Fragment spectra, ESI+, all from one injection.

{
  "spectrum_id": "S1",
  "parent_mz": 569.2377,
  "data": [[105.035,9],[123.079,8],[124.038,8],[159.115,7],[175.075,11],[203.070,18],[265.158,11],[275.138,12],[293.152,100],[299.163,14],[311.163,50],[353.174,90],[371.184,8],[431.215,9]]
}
Best ion formula, uncertain: C31H37O10+. (p = 0.51). Retention 290 s.
Peak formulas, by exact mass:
- m/z 105.035 C7H5O+
- m/z 175.075 C11H11O2+
- m/z 203.070 C12H11O3+
- m/z 265.158 C19H21O+
- m/z 293.152 C20H21O2+
- m/z 299.163 C19H23O3+
- m/z 311.163 C20H23O3+
- m/z 353.174 C22H25O4+
- m/z 371.184 C22H27O5+

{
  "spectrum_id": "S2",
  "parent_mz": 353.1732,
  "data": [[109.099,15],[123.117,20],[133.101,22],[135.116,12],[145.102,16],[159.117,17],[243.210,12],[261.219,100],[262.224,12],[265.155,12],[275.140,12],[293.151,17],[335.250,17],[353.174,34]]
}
Best ion formula, uncertain: C22H25O4+. May be an in-source fragment. Retention 310 s.

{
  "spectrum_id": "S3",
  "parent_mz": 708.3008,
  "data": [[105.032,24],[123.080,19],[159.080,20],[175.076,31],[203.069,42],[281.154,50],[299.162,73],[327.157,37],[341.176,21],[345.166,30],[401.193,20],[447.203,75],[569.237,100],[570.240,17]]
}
C38H46NO12+; most likely C38H42O12 as [M+NH4]+. No structure assigned. (p = 0.89). Retention 277 s.
Peak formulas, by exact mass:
- m/z 105.032 C7H5O+
- m/z 123.080 C8H11O+
- m/z 159.080 C11H11O+
- m/z 175.076 C11H11O2+
- m/z 203.069 C12H11O3+
- m/z 281.154 C19H21O2+
- m/z 299.162 C19H23O3+
- m/z 327.157 C20H23O4+
- m/z 341.176 C21H25O4+
- m/z 345.166 C27H21+
- m/z 401.193 C23H29O6+
- m/z 447.203 C24H31O8+
- m/z 569.237 C31H37O10+

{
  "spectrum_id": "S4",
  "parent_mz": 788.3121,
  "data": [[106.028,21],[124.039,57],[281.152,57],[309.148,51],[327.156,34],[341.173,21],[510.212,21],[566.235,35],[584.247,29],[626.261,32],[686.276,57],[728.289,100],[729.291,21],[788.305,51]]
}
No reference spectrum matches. No formula scored well. Losses from the precursor: C2H4O2 to 728.289, C6H10O5 to 626.261. Retention 294 s.

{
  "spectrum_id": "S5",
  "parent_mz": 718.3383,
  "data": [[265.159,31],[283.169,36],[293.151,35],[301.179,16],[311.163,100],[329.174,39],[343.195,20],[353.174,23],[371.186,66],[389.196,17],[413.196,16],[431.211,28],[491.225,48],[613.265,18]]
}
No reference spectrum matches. No formula scored well. Retention 284 s.

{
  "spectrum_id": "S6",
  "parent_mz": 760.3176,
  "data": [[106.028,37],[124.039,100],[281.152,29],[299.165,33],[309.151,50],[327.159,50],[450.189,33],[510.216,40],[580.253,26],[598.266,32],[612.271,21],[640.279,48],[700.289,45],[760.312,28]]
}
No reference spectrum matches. No formula scored well. Losses from the precursor: C6H10O5 to 598.266, C6H12O6 to 580.253. Retention 274 s.

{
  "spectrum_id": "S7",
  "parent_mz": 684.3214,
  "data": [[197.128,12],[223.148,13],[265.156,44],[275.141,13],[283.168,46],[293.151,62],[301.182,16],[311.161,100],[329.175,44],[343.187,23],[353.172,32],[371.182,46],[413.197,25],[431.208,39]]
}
C33H50NO14+; most likely C33H46O14 as [M+NH4]+. No structure assigned. (p = 0.96). Retention 314 s.
Peak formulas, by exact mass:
- m/z 223.148 C17H19+
- m/z 275.141 C20H19O+
- m/z 283.168 C19H23O2+
- m/z 301.182 C19H25O3+
- m/z 329.175 C20H25O4+
- m/z 353.172 C22H25O4+
- m/z 371.182 C29H23+
- m/z 413.197 C24H29O6+
- m/z 431.208 C24H31O7+

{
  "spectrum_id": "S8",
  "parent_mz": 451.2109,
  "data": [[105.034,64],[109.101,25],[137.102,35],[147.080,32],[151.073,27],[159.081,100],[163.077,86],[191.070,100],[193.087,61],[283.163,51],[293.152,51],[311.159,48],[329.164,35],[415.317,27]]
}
Best ion formula, uncertain: C27H31O6+. (p = 0.83). Retention 310 s.
Peak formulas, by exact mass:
- m/z 105.034 C7H5O+
- m/z 109.101 C8H13+
- m/z 147.080 C10H11O+
- m/z 159.081 C11H11O+
- m/z 163.077 C10H11O2+
- m/z 191.070 C11H11O3+
- m/z 193.087 C11H13O3+
- m/z 293.152 C20H21O2+

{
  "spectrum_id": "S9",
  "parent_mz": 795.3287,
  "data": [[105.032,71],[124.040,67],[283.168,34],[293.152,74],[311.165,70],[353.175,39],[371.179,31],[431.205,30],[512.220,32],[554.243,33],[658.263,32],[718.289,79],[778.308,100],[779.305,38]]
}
C41H51N2O14+; most likely C41H47NO14 as [M+NH4]+. No structure assigned. (p = 0.75). Retention 305 s.
Peak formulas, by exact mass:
- m/z 105.032 C7H5O+
- m/z 124.040 C6H6NO2+
- m/z 283.168 C19H23O2+
- m/z 311.165 C20H23O3+
- m/z 353.175 C22H25O4+
- m/z 554.243 C23H40NO14+
- m/z 658.263 C37H40NO10+
- m/z 718.289 C39H44NO12+ loss of C2H7NO2
- m/z 778.308 C41H48NO14+ loss of NH3
- m/z 779.305 C40H47N2O14+ loss of CH4
Candidates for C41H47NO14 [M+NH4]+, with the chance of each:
- Kansuinin e, C=C1C(OC(C)=O)C(OC(=O)c2ccccc2)C(OC(=O)c2cccnc2)C(C)(C)C2OC2C(C)C(=O)C2(OC(C)=O)CC(C)C(OC(C)=O)C2C1OC(C)=O 0.38
- none of these 0.62

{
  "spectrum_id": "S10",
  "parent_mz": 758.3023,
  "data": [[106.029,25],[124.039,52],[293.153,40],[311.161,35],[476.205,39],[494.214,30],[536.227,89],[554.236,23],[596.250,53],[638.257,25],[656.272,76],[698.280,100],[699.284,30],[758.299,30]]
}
C38H48NO15+; most likely C38H47NO15 as [M+H]+. No structure assigned. (p = 0.80). Retention 309 s.
Peak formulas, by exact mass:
- m/z 106.029 C6H4NO+
- m/z 124.039 C6H6NO2+
- m/z 293.153 C20H21O2+
- m/z 476.205 C28H30NO6+
- m/z 536.227 C30H34NO8+
- m/z 554.236 C30H36NO9+
- m/z 596.250 C32H38NO10+
- m/z 638.257 C34H40NO11+
- m/z 656.272 C34H42NO12+
- m/z 698.280 C36H44NO13+ loss of C2H4O2
- m/z 758.299 C38H48NO15+ precursor

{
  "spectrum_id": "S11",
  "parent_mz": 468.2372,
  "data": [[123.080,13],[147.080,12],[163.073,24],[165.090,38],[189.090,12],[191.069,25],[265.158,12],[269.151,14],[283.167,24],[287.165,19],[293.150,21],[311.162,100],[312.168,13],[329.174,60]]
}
C27H34NO6+; most likely C27H30O6 as [M+NH4]+. No structure assigned. (p = 0.89). Retention 310 s.
Peak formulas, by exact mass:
- m/z 123.080 C8H11O+
- m/z 147.080 C10H11O+
- m/z 165.090 C10H13O2+
- m/z 189.090 C12H13O2+
- m/z 191.069 C11H11O3+
- m/z 265.158 C19H21O+
- m/z 283.167 C19H23O2+
- m/z 287.165 C18H23O3+
- m/z 311.162 C20H23O3+
- m/z 329.174 C20H25O4+

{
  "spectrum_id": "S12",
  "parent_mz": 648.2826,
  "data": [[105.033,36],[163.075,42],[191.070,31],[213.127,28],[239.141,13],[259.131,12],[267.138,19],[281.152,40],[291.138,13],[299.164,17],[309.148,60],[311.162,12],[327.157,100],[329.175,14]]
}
Best ion formula, uncertain: C33H44NO12+. What was isolated is the M+2 isotope of that ion. (p = 0.62). Retention 293 s.

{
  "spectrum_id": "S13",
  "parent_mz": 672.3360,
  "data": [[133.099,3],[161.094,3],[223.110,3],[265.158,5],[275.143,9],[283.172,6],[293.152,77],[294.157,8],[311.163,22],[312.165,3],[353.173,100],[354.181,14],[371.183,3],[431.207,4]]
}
C36H50NO11+; most likely C36H46O11 as [M+NH4]+. No structure assigned. (p = 0.73). Retention 307 s.
Peak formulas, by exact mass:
- m/z 265.158 C19H21O+
- m/z 275.143 C20H19O+
- m/z 293.152 C20H21O2+
- m/z 311.163 C20H23O3+
- m/z 353.173 C22H25O4+
- m/z 354.181 C22H26O4+•

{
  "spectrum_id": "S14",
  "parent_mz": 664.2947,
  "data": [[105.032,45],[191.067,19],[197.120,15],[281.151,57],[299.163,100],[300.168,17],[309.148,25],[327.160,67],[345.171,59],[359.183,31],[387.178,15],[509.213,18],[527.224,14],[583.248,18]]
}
C33H46NO13+; most likely C33H42O13 as [M+NH4]+. No structure assigned. (p = 0.81). Retention 278 s.
Peak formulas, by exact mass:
- m/z 197.120 C14H15N+•
- m/z 299.163 C19H23O3+
- m/z 309.148 C20H21O3+
- m/z 327.160 C20H23O4+
- m/z 345.171 C20H25O5+
- m/z 359.183 C21H27O5+
- m/z 387.178 C22H27O6+
- m/z 509.213 C21H35NO13+•
- m/z 527.224 C29H35O9+

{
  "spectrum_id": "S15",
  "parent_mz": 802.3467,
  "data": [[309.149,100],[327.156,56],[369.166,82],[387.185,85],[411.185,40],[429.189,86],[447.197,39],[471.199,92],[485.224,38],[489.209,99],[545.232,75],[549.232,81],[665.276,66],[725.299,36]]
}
Best ion formula, uncertain: C37H56NO18+. (p = 0.86). Retention 295 s.
Peak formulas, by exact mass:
- m/z 309.149 C20H21O3+
- m/z 369.166 C29H21+
- m/z 387.185 C15H31O11+
- m/z 411.185 C17H31O11+
- m/z 429.189 C24H29O7+
- m/z 471.199 C26H31O8+
- m/z 485.224 C20H37O13+
- m/z 489.209 C26H33O9+
- m/z 549.232 C28H37O11+
- m/z 665.276 C33H45O14+
- m/z 725.299 C35H49O16+ loss of C2H7NO2

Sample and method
Sample origin: Euphorbia cyparissias
MS platform: Maxis II q-TOF
Preparation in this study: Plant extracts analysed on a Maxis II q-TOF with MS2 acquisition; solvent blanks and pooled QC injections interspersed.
Data set: Various plant parts
